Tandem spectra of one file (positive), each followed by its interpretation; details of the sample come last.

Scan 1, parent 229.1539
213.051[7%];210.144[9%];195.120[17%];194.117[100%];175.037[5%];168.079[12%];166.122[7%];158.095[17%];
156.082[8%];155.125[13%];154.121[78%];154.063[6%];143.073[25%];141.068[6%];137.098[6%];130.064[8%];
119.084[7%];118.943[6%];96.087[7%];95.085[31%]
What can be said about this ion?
Tentative composition C11H21N2O3+. This spectrum alone may not be enough to confirm it. (p = 0.83). Eluted at 114 s.
Ranked candidates for C11H20N2O3 [M+H]+: 2-[1-[[(2-aminoacetyl)amino]methyl]cyclohexyl]acetic acid, NCC(=O)NCC1(CC(=O)O)CCCCC1 20%; not listed 80%
Assigned peaks: 95.085 = C7H11+; 119.084 = C9H11+; 130.064 = C9H8N+ loss of C2H13NO3; 154.121 = C9H16NO+ loss of C2H5NO2; 158.095 = C11H12N+ loss of H9NO3; 166.122 = C10H16NO+ loss of CH5NO2; 194.117 = C11H16NO2+ loss of H2O + NH3

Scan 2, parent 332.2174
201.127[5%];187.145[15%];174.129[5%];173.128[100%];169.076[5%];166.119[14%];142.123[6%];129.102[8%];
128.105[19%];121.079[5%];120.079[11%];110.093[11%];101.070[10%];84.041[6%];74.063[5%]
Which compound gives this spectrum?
C15H30N3O5+; most likely C15H29N3O5 as [M+H]+. No structure assigned. A better scan would help confirm this. (p = 0.85). Eluted at 126 s.
Ranked candidates for C15H29N3O5 [M+H]+: Thr-Val-Leu, CC(C)CC(NC(=O)C(NC(=O)C(N)C(C)O)C(C)C)C(=O)O 16%; Thr-Val-Ile, CCC(C)C(NC(=O)C(NC(=O)C(N)C(C)O)C(C)C)C(=O)O 12%; not listed 72%
Assigned peaks: 101.070 = C4H9N2O+; 120.079 = C8H10N+; 173.128 = C8H17N2O2+

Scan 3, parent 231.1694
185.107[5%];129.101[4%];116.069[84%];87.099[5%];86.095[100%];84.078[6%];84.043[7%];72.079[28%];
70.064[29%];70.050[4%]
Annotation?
Tentatively H-Ile-Val-OH, CCC(C)C(N)C(=O)NC(C(=O)O)C(C)C or a related isomer (C11H22N2O3, [M+H]+). Likely class: Carboxylic acids and derivatives. (p = 0.59). Eluted at 48 s.
Ranked candidates for C11H22N2O3 [M+H]+: H-Ile-Val-OH, CCC(C)C(N)C(=O)NC(C(=O)O)C(C)C 11%; Leucylvaline, CC(C)CC(N)C(=O)NC(C(=O)O)C(C)C 9%; not listed 80%
Assigned peaks: 70.064 = C4H8N+; 86.095 = C5H12N+; 116.069 = C5H10NO2+; 129.101 = C6H13N2O+

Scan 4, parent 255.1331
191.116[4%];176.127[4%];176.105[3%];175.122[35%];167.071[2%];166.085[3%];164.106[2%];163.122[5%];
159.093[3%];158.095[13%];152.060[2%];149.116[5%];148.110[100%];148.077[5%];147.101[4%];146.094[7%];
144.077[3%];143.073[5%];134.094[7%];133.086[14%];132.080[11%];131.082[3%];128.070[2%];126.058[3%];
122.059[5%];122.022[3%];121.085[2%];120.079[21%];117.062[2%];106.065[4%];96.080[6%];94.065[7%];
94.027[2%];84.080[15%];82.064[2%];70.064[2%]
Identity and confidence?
C12H19N2O4+; most likely C12H18N2O4 as [M+H]+. No structure assigned. (p = 0.89). Eluted at 42 s.
Ranked candidates for C12H18N2O4 [M+H]+: pyrraline, NC(CCCCn1c(C=O)ccc1CO)C(=O)O 30%; not listed 70%
Assigned peaks: 84.080 = C5H10N+; 94.065 = C6H8N+; 96.080 = C6H10N+; 120.079 = C8H10N+; 122.059 = C7H8NO+; 132.080 = C9H10N+; 148.110 = C10H14N+; 158.095 = C11H12N+ loss of CH7NO4; 163.122 = C10H15N2+ loss of C2H4O4; 175.122 = C11H15N2+ loss of CH4O4; 191.116 = C11H15N2O+ loss of CH2O2 + H2O

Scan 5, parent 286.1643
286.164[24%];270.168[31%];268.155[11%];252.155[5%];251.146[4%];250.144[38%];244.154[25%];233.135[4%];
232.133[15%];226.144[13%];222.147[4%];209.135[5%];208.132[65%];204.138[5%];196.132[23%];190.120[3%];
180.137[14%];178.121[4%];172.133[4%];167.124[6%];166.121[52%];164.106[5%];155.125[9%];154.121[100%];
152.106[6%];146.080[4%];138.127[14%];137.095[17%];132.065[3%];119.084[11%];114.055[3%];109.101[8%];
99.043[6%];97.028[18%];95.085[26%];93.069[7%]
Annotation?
C14H24NO5+; most likely C14H23NO5 as [M+H]+. No structure assigned. (p = 0.89). Eluted at 73 s.
Assigned peaks: 93.069 = C7H9+; 95.085 = C7H11+; 97.028 = C5H5O2+; 99.043 = C5H7O2+; 109.101 = C8H13+; 119.084 = C9H11+; 137.095 = C9H13O+; 138.127 = C9H16N+; 152.106 = C9H14NO+; 154.121 = C9H16NO+; 164.106 = C10H14NO+; 166.121 = C10H16NO+; 180.137 = C11H18NO+; 196.132 = C11H18NO2+ loss of C3H6O3; 208.132 = C12H18NO2+ loss of C2H6O3; 232.133 = C14H18NO2+ loss of 3 H2O; 286.164 = C14H24NO5+ (precursor)

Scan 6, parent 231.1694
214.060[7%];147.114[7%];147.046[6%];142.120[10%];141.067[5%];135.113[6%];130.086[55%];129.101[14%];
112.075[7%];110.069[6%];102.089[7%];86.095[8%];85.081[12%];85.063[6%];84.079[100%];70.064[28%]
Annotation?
C11H23N2O3+; most likely C11H22N2O3 as [M+H]+. No structure assigned. Likely class: Carboxylic acids and derivatives. A better scan would help confirm this. (p = 0.87). Eluted at 37 s.
Ranked candidates for C11H22N2O3 [M+H]+: Lys-C5:0, CCCCC(=O)NC(CCCCN)C(=O)O (in silico) 6%; 6-amino-2-(2-methylbutanoylamino)hexanoic acid, CCC(C)C(=O)NC(CCCCN)C(=O)O 4%; 6-amino-2-(3-methylbutanoylamino)hexanoic acid, CC(C)CC(=O)NC(CCCCN)C(=O)O 3%; not listed 87%
Assigned peaks: 70.064 = C4H8N+; 84.079 = C5H10N+; 112.075 = C6H10NO+; 129.101 = C6H13N2O+; 130.086 = C6H12NO2+

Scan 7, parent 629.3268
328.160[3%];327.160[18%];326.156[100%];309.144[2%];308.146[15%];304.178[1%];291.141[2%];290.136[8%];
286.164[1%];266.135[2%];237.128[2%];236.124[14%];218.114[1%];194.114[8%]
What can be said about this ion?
C28H50N2NaO12+; most likely C14H25NO6 as [2M+Na]+. No structure assigned. This ion alone may not settle the call. (p = 0.81). Eluted at 71 s.
Assigned peaks: 194.114 = C9H17NNaO2+; 236.124 = C11H19NNaO3+; 290.136 = C16H20NO4+; 308.146 = C16H22NO5+

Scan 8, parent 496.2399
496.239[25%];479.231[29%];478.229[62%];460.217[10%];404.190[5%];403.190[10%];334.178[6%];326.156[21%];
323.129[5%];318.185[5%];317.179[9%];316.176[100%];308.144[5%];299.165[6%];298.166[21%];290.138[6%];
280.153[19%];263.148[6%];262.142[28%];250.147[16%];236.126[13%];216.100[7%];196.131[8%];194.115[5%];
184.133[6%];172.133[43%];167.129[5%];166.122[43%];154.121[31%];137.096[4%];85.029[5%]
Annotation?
C21H38NO12+; most likely C21H37NO12 as [M+H]+. No structure assigned. Eluted at 59 s.

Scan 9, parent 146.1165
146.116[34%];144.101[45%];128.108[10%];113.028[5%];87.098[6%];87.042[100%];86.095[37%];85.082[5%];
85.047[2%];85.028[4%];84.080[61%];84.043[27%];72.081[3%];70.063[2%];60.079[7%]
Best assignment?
[M]+ of C7H16NO2; best candidate, uncertain: Acetylcholine, CC(=O)OCC[N+](C)(C)C. (p = 0.55). Eluted at 14 s.
Ranked candidates for C7H16NO2 [M]+: Acetylcholine, CC(=O)OCC[N+](C)(C)C 55%; Deoxycarnitine, C[N+](C)(C)CCCC(=O)O 9%; not listed 36%
Assigned peaks: 84.043 = C4H6NO+ loss of C3H10O; 84.080 = C5H10N+ loss of C2H6O2; 86.095 = C5H12N+ loss of C2H4O2; 87.042 = C4H7O2+ loss of C3H9N; 146.116 = C7H16NO2+ (precursor)

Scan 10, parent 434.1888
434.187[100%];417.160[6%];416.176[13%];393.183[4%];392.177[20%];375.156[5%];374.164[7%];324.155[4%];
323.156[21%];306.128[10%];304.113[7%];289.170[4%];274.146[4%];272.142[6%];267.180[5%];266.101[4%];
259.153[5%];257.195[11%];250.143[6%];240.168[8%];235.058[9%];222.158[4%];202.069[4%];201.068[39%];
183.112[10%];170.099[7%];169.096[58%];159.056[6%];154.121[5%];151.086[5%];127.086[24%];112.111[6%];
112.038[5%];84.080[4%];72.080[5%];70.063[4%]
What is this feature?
C17H32N5O4S2+; most likely C17H31N5O4S2 as [M+H]+. No structure assigned. Likely class: Carboxylic acids and derivatives. (p = 0.84). Eluted at 25 s.
Assigned peaks: 72.080 = C4H10N+; 84.080 = C5H10N+; 112.038 = C5H6NO2+; 112.111 = C7H14N+; 127.086 = C6H11N2O+; 151.086 = C8H11N2O+; 154.121 = C9H16NO+; 169.096 = C8H13N2O2+; 183.112 = C9H15N2O2+; 222.158 = C12H20N3O+; 240.168 = C12H22N3O2+; 257.195 = C12H25N4O2+; 266.101 = C14H20NS2+; 274.146 = C13H24NO3S+; 304.113 = C12H22N3O2S2+; 306.128 = C12H24N3O2S2+; 324.155 = C16H26N3S2+; 374.164 = C15H28N5O2S2+ loss of C2H4O2; 416.176 = C17H30N5O3S2+ loss of H2O; 417.160 = C17H29N4O4S2+ loss of NH3; 434.187 = C17H32N5O4S2+ (precursor)

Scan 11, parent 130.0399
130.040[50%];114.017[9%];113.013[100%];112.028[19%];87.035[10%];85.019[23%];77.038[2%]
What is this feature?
[M+H]+ of C4H4FN3O, probably 5-Fluorocytosine, Nc1[nH]c(=O)ncc1F. Likely class: Diazines. (p = 0.74). Eluted at 33 s.
Ranked candidates for C4H4FN3O [M+H]+: 5-Fluorocytosine, Nc1[nH]c(=O)ncc1F 74%; not listed 26%
Assigned peaks: 85.019 = C3H2FN2+ loss of CH3NO; 87.035 = C3H4FN2+ loss of HNCO; 113.013 = C4H2FN2O+ loss of NH3; 130.040 = C4H5FN3O+ (precursor)

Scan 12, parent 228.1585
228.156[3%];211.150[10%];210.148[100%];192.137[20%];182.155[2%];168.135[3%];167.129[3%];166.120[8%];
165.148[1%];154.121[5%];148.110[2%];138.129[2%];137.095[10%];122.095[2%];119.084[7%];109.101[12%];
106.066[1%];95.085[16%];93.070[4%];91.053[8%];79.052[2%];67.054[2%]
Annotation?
C12H22NO3+; most likely C12H21NO3 as [M+H]+. No structure assigned. Eluted at 88 s.

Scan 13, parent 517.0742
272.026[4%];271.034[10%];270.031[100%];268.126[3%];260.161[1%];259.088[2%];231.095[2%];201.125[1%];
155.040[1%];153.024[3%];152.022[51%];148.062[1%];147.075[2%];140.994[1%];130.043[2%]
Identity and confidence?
Tentative composition C16H20F2N6NaO6S2+. Likely class: Nucleoside and nucleotide analogues. (p = 0.90). Eluted at 38 s.

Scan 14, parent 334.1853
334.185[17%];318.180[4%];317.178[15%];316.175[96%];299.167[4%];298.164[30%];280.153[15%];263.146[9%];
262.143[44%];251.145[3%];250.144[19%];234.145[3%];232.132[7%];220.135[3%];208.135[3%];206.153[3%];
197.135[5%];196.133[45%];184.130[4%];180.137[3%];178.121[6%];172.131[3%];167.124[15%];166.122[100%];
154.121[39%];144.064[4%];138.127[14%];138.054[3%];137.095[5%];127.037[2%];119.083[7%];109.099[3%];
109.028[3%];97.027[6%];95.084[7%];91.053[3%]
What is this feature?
C15H28NO7+; most likely C15H27NO7 as [M+H]+. No structure assigned. A better scan would help confirm this. (p = 0.86). Eluted at 81 s.
Assigned peaks: 95.084 = C7H11+; 97.027 = C5H5O2+; 137.095 = C9H13O+; 138.127 = C9H16N+; 144.064 = C6H10NO3+; 154.121 = C9H16NO+; 166.122 = C10H16NO+; 178.121 = C11H16NO+; 196.133 = C11H18NO2+; 232.132 = C14H18NO2+; 262.143 = C15H20NO3+ loss of H8O4; 280.153 = C15H22NO4+ loss of 3 H2O; 298.164 = C15H24NO5+ loss of 2 H2O; 334.185 = C15H28NO7+ (precursor)

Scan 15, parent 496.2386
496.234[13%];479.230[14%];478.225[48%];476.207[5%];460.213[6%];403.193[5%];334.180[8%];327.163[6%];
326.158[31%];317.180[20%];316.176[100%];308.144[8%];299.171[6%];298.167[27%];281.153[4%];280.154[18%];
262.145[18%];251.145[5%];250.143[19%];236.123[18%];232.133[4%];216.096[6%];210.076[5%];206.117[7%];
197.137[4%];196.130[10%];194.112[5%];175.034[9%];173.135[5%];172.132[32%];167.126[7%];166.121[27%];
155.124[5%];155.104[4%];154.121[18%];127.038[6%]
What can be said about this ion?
C21H38NO12+; most likely C21H37NO12 as [M+H]+. No structure assigned. Eluted at 58 s.

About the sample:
Sample origin: Homo sapiens
MS platform: maXis
Preparation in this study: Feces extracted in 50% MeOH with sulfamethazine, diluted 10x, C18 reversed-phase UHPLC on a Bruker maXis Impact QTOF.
Sample metadata: material: feces; treatment: no buffer; extract: 50% methanol; clinical group: HIV infection with opioid and methamphetamine addiction; method: C18 RP-UHPLC, Bruker maXis Impact
Dataset: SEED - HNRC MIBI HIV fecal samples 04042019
Keywords: CMI, SEED, HIV, fecal, Human
